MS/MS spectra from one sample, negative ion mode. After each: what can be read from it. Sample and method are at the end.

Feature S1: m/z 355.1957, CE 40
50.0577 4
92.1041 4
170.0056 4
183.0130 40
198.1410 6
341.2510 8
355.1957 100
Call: Candidate ion formulas, none certain: C19H31O4S- 0.13. RT = 13.2 min

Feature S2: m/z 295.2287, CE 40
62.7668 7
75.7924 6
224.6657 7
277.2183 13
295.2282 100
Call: Ion formula C18H31O3-; adduct and structure open. This scan alone may not settle the call. RT = 13.2 min

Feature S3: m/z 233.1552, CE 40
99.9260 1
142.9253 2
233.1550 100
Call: Tentative composition C15H21O2-. This scan alone may not settle the call. RT = 13.3 min

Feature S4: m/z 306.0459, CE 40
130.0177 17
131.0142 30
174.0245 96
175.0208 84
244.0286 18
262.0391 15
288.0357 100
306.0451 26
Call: Losses from the precursor: H2O to 288.0357. Candidate ion formulas, none certain: C13H10FN3O3P- 0.62. The first would be C13H11FN3O3P as [M-H]-. RT = 13.3 min

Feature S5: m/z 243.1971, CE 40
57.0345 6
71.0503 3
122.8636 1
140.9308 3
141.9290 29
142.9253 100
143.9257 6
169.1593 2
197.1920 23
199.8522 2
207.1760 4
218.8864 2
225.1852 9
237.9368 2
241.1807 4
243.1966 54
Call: Ion formula C14H27O3-; adduct and structure open. Much of the strong signal is not assigned to this ion. RT = 13.4 min

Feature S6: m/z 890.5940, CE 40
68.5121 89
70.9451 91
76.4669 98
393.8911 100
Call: Ion formula C50H85NO10P-; adduct and structure open. This scan alone may not settle the call. Much of the strong signal is not assigned to this ion. RT = 13.5 min

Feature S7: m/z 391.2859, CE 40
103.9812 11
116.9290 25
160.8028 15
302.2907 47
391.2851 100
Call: Tentative composition C24H39O4-. RT = 13.5 min

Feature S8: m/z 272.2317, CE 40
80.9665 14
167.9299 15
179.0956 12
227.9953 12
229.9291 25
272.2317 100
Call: Tentative composition C16H31O3-. What was isolated is the M+1 isotope of that ion. RT = 13.5 min

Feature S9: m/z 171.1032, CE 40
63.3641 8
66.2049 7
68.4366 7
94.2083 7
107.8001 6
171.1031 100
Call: Ion formula C9H15O3-; adduct and structure open. This scan alone may not settle the call. RT = 13.5 min

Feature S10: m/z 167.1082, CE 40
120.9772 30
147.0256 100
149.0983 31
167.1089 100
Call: C10H15O2-; most likely C10H16O2 as [M-H]-. No structure assigned. RT = 13.5 min

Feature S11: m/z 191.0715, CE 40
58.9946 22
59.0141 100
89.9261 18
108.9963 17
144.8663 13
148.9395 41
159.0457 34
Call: Losses from the precursor: CH4O to 159.0457. RT = 13.6 min

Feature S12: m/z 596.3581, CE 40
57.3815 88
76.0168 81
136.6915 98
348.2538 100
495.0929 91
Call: Tentative composition C28H55NO10P-. Much of the strong signal is not assigned to this ion. RT = 13.6 min

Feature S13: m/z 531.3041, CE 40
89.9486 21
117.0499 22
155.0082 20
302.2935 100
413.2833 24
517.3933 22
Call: Ion formula C24H51O8S2-; adduct and structure open. This ion alone may not settle the call. Much of the strong signal is not assigned to this ion. RT = 13.7 min

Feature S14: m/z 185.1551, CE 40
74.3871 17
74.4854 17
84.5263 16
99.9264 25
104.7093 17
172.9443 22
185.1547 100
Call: Tentative composition C11H21O2-. Much of the strong signal is not assigned to this ion. RT = 13.7 min

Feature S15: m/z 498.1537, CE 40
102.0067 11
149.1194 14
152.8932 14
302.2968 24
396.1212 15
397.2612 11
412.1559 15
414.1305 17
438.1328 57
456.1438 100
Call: Losses from the precursor: C2H2O to 456.1438, C2H4O2 to 438.1328. RT = 13.8 min

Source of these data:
Organism: Mus musculus
Mass spectrometer: Thermo Q Exactive HF hybrid Orbitrap
Material: anterior cingulate cortex
Genotype: FMR1 knockout
Sample metadata: chromatography: Reversed phase; Thermo Hypersil GOLD aQ (100 x 2.1mm,1.9um); sample source: Anterior Cingulate Cortex; treatment: KO
Study: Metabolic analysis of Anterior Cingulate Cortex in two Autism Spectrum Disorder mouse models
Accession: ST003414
